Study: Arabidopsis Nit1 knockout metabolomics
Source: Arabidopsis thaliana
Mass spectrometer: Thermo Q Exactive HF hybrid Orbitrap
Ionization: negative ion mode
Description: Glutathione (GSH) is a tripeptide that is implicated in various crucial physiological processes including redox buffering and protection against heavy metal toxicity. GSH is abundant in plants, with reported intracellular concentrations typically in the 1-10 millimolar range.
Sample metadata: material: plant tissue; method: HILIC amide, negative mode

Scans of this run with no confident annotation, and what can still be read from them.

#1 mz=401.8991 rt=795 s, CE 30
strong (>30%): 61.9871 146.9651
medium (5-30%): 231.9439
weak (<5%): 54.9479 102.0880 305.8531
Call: Probably not a sample metabolite as such: salt cluster ion, N5O15Na4-. Estimated probability 0.97.

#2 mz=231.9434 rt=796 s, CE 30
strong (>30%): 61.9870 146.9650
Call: Likely inorganic or metal-containing ion. Estimated probability 0.80.

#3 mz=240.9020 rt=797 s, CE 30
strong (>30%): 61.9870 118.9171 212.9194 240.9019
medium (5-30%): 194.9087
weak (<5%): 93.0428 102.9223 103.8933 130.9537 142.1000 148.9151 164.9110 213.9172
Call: Likely inorganic or metal-containing ion. Estimated probability 0.80.

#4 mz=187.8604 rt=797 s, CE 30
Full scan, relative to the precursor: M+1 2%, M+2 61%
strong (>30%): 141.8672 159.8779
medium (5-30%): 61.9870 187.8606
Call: Likely inorganic or metal-containing ion. Estimated probability 0.80.

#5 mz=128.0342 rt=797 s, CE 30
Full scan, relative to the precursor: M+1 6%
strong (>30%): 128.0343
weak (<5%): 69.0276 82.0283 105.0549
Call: Ion formula probably C5H6NO3-.

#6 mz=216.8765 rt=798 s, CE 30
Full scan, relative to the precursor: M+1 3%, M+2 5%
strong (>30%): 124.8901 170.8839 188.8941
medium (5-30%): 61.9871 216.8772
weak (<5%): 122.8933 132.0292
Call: Likely inorganic or metal-containing ion. Estimated probability 0.80.

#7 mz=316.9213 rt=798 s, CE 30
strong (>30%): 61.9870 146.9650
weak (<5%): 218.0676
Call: Probably not a sample metabolite as such: salt cluster ion, N4O12Na3-. Estimated probability 0.91.

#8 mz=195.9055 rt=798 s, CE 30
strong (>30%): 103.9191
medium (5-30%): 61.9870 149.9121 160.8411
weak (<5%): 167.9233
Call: Likely inorganic or metal-containing ion. Estimated probability 0.80.
